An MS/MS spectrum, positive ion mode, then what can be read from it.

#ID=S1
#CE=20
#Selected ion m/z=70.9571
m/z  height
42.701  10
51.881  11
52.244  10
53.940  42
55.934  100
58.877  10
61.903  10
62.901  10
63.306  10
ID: Likely inorganic or metal-containing ion. Confidence 0.65. Retention time: 1481 s.

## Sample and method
Species: Homo sapiens
MS platform: Bruker TIMS tof MS
Extract: untreated raw urine
Material: urine
This injection: chromatography: Reversed phase; Bruker Intensity Solo 1.8 C18-2 (2.1 × 100 mm 1.8 μm 90 Å); factor: Metabolite peak Area; sample source: Urine
Project: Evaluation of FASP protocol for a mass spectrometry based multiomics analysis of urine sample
